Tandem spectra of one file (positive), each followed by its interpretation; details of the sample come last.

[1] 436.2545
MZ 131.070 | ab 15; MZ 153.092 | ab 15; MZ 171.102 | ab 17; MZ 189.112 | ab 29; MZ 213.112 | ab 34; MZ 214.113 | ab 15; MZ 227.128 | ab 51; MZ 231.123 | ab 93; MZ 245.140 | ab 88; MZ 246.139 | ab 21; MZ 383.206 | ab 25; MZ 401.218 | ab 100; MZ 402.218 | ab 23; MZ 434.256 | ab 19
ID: Ion formula probably C20H38NO9+. Elutes at 4.2 min.
Fragment ions: 131.070 = C6H11O3+; 153.092 = C9H13O2+; 171.102 = C9H15O3+; 189.112 = C9H17O4+; 213.112 = C11H17O4+; 227.128 = C12H19O4+; 231.123 = C11H19O5+; 383.206 = C20H31O7+; 401.218 = C20H33O8+

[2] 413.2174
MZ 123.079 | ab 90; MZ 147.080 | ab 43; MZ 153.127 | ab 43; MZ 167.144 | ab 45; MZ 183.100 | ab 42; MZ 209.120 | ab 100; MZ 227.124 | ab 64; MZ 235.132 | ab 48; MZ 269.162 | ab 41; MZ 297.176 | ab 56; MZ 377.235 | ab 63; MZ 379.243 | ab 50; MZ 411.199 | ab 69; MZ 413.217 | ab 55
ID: Ion formula probably C21H33O8+. This ion alone may not settle the call. Much of the strong signal is not assigned to this ion. Elutes at 4.2 min.

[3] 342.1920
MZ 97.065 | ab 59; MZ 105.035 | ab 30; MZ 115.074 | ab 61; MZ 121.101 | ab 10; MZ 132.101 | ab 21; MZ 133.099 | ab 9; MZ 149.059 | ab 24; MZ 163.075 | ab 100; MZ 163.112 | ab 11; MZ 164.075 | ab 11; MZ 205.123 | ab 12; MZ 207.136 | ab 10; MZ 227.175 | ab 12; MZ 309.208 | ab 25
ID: Low-mass fragments fit 121.101 C9H13+, 97.065 C6H9O+. Elutes at 4.2 min.

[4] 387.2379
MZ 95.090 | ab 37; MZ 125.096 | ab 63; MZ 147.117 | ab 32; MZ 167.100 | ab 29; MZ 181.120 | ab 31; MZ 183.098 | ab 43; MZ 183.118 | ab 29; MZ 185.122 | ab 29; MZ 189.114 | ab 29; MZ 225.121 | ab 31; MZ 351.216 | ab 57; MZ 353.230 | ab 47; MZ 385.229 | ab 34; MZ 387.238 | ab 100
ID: Ion formula probably C20H35O7+. Elutes at 4.3 min.

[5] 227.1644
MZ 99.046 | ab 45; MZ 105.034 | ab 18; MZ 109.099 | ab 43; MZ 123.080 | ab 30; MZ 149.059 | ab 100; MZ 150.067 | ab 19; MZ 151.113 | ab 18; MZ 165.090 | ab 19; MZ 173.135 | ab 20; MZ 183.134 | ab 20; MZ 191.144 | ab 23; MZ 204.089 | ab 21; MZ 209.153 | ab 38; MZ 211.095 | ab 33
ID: Ion formula probably C13H23O3+. Much of the strong signal is not assigned to this ion. Elutes at 4.3 min.

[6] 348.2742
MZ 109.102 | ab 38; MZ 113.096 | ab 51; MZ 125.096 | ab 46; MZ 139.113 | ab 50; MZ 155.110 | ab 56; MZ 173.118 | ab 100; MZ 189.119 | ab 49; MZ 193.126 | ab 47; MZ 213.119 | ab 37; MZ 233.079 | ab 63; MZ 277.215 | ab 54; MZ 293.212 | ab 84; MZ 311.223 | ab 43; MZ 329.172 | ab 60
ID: Ion formula C18H38NO5+; adduct and structure open. A better scan would help confirm this. Elutes at 4.3 min.

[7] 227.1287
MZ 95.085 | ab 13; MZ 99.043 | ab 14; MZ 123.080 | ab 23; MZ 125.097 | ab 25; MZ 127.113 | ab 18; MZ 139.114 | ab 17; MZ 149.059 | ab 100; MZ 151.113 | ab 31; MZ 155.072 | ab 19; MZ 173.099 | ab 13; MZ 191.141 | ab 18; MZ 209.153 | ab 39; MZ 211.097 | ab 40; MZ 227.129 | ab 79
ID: Ion formula probably C12H19O4+. Confidence 0.90. Elutes at 4.4 min.
Fragment ions: 95.085 = C7H11+; 99.043 = C5H7O2+; 123.080 = C8H11O+; 125.097 = C8H13O+; 149.059 = C9H9O2+; 151.113 = C10H15O+; 211.097 = C11H15O4+; 227.129 = C12H19O4+ (precursor)

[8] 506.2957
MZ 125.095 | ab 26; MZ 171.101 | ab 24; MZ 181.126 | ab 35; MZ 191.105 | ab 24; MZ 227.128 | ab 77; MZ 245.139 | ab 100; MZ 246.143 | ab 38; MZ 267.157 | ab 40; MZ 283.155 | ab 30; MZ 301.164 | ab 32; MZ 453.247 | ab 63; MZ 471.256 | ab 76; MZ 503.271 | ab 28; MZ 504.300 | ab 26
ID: Ion formula probably C24H44NO10+. This ion alone may not settle the call. Confidence 0.56. Elutes at 4.5 min.
Fragment ions: 125.095 = C8H13O+; 171.101 = C9H15O3+; 227.128 = C12H19O4+; 245.139 = C12H21O5+; 283.155 = C15H23O5+; 301.164 = C15H25O6+; 453.247 = C24H37O8+; 471.256 = C24H39O9+

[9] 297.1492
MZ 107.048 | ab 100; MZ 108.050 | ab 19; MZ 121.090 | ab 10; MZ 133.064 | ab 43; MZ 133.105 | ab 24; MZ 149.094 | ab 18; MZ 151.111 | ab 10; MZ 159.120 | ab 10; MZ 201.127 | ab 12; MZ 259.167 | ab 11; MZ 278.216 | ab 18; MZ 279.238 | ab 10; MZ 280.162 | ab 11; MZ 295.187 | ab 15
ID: C19H21O3+; most likely C19H20O3 as [M+H]+. No structure assigned. Elutes at 4.5 min.

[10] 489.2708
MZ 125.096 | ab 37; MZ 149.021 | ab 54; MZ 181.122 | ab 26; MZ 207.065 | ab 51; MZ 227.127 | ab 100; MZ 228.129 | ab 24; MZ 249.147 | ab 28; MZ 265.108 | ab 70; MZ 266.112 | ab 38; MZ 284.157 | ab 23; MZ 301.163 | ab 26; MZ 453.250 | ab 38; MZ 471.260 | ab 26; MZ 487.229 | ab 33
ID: Ion formula probably C24H41O10+. A better scan would help confirm this. Elutes at 4.5 min.

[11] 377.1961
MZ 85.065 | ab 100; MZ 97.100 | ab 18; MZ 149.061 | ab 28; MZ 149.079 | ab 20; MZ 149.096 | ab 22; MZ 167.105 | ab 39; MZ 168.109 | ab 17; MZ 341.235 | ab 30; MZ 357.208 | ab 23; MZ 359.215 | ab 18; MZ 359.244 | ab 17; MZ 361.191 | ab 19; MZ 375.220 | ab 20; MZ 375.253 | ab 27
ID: Ion formula probably C21H29O6+. Much of the strong signal is not assigned to this ion. Elutes at 4.6 min.

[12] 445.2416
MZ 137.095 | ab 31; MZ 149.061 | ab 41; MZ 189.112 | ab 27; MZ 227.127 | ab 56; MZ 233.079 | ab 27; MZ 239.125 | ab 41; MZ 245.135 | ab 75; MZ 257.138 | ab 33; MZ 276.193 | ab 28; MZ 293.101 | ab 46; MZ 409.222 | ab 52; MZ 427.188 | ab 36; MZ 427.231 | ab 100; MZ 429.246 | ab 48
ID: Formula candidates: C20H38NaO9+ 0.62. The first would be C20H38O9 as [M+Na]+. Under C20H38NaO9+: assigned ions: 427.231 C20H36NaO8+, 257.138 C13H21O5+, 245.135 C10H22NaO5+, 239.125 C11H20NaO4+, 227.127 C12H19O4+, 189.112 C9H17O4+, 149.061 C9H9O2+, 137.095 C9H13O+. Neutral losses: H2O to 427.231. Elutes at 4.6 min.

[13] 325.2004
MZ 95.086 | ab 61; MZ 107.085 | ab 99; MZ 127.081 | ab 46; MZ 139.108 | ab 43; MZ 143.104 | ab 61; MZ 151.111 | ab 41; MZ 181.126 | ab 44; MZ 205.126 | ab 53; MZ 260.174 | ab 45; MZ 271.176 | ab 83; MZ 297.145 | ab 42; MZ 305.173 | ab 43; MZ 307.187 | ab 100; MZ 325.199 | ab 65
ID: Ion formula probably C18H29O5+. A better scan would help confirm this. Much of the strong signal is not assigned to this ion. Elutes at 4.7 min.

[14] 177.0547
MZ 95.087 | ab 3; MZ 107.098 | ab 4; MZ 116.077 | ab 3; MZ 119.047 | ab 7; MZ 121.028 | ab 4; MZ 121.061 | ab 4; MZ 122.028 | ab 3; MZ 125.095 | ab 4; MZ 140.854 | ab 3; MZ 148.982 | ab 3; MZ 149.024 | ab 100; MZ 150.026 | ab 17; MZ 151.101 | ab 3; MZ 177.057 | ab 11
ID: Ion formula C10H9O3+; adduct and structure open. A better scan would help confirm this. Confidence 0.98. Elutes at 4.7 min.
Structure candidates for C10H10O4 [M+H-H2O]+, most likely first: Monoethyl phthalate, CCOC(=O)c1ccccc1C(=O)O 0.32; none of these 0.68
Fragment ions: 149.024 = C8H5O3+

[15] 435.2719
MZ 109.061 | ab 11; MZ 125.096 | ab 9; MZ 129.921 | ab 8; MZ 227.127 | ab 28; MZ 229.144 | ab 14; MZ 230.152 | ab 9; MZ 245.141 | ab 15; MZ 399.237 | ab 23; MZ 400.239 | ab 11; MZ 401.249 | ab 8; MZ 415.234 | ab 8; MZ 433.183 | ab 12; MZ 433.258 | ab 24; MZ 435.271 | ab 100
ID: Low-mass fragments fit 125.096 C8H13O+. Elutes at 4.7 min.

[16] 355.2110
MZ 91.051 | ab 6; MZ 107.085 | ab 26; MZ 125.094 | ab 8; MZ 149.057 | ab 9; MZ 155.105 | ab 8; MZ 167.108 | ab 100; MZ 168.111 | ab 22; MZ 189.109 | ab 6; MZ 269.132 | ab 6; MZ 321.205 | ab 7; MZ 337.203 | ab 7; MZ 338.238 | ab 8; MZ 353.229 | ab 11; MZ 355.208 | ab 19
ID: Ion formula probably C19H31O6+. A better scan would help confirm this. Elutes at 4.7 min.

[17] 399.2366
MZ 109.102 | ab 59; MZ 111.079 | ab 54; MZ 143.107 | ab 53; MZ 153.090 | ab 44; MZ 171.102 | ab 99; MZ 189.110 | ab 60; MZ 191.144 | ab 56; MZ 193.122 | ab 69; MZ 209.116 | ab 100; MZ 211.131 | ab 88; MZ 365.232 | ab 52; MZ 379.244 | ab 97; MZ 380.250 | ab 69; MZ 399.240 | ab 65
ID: Ion formula probably C21H35O7+. A better scan would help confirm this. Elutes at 4.7 min.

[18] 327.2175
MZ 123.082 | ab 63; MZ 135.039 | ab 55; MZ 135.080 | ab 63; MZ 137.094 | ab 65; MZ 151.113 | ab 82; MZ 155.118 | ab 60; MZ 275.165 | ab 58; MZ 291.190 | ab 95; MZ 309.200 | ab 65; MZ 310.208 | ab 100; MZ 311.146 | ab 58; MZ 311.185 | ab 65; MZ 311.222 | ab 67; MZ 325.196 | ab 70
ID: Ion formula probably C18H31O5+. Much of the strong signal is not assigned to this ion. Elutes at 4.8 min.

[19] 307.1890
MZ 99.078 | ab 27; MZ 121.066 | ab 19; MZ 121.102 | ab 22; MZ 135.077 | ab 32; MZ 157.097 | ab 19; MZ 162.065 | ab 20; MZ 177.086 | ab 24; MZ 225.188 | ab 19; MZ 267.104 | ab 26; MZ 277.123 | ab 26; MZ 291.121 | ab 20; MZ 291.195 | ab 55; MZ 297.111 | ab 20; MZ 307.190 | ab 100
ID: Ion formula probably C16H28NaO4+. Much of the strong signal is not assigned to this ion. Elutes at 4.9 min.

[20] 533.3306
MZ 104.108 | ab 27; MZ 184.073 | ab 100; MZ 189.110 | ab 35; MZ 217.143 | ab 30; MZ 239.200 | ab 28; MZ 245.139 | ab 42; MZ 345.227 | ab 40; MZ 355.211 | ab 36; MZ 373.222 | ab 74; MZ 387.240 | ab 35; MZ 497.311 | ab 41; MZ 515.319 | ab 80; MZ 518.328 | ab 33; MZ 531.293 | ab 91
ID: Neutral losses: H2O to 515.319, 2 H2O to 497.311. Elutes at 5.0 min.

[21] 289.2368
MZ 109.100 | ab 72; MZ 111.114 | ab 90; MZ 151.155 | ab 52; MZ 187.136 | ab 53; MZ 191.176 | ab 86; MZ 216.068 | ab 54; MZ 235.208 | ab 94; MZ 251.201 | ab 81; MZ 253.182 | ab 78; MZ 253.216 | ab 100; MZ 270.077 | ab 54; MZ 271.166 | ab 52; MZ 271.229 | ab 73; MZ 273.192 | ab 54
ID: Ion formula probably C16H33O4+. Much of the strong signal is not assigned to this ion. Elutes at 5.0 min.

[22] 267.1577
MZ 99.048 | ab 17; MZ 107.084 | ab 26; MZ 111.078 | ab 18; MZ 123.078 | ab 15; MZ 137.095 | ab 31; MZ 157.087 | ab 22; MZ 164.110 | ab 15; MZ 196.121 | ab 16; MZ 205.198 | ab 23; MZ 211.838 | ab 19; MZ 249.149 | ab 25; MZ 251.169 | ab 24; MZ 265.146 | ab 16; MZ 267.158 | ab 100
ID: Ion formula probably C15H23O4+. The call may need more than this one scan. Much of the strong signal is not assigned to this ion. Elutes at 5.1 min.

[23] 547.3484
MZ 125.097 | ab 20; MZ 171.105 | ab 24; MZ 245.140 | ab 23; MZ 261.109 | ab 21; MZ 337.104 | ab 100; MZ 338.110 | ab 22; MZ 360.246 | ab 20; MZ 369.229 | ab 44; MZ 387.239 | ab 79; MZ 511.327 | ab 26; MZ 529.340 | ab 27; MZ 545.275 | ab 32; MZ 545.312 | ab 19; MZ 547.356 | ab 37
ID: Ion formula probably C28H51O10+. A better scan would help confirm this. Elutes at 5.2 min.

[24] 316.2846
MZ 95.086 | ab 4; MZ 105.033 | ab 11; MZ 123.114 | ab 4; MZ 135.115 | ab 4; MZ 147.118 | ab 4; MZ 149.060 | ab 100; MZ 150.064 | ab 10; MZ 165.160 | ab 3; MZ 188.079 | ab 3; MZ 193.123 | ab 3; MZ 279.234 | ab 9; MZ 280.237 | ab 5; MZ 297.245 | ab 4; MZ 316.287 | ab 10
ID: Ion formula probably C18H38NO3+. Elutes at 5.2 min.

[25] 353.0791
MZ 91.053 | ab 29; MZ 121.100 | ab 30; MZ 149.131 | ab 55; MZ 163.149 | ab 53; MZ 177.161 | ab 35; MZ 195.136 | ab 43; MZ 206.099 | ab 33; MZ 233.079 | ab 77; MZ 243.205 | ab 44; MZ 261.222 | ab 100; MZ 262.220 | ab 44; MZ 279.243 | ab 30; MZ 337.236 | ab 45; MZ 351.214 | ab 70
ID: No confident match or formula. Elutes at 5.6 min.

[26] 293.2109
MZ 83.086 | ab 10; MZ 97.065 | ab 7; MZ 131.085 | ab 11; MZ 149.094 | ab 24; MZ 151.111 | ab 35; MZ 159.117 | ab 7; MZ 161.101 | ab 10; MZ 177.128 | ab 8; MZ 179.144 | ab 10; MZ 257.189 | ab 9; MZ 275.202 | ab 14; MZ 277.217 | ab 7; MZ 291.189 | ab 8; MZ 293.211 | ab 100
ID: Ion formula probably C18H29O3+. Elutes at 5.7 min.

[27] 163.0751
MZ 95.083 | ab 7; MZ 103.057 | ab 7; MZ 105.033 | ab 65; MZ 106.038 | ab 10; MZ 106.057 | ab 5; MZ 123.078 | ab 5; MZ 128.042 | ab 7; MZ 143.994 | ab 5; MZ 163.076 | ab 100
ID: Ion formula C10H11O2+; adduct and structure open. A better scan would help confirm this. Confidence 0.98. Elutes at 5.9 min.
Structure candidates for C10H10O2 [M+H]+, most likely first: Allyl benzoate, C=CCOC(=O)c1ccccc1 0.26; Benzoylacetone, CC(=O)CC(=O)c1ccccc1 0.16; cyclopropyl benzoate, O=C(OC1CC1)c1ccccc1 0.05; 2-(oxiran-2-yl)-1-phenylethanone, O=C(CC1CO1)c1ccccc1 0.03; none of these 0.50
Fragment ions: 105.033 = C7H5O+; 163.076 = C10H11O2+ (precursor)

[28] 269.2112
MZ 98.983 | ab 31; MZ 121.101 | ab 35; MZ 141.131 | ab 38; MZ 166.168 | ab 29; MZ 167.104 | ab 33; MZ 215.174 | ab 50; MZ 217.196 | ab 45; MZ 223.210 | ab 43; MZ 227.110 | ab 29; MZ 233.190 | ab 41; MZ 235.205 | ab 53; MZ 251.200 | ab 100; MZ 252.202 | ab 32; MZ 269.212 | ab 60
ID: Ion formula C16H29O3+; adduct and structure open. Much of the strong signal is not assigned to this ion. Elutes at 5.9 min.

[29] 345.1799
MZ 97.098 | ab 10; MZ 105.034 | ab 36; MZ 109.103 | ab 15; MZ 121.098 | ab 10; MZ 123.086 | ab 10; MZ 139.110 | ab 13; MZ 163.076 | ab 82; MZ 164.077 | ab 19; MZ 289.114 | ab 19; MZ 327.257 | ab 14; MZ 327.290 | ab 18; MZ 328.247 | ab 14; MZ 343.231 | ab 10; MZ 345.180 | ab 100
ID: Ion formula probably C19H25N2O4+. A better scan would help confirm this. Elutes at 5.9 min.

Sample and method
Organism: Homo sapiens
MS platform: maXis
Preparation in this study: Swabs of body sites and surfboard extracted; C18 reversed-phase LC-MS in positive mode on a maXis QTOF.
Run details: material: surfboard surface swab; method: C18 reversed phase, positive mode, maXis
Dataset: Surferbiome Ireland
Repository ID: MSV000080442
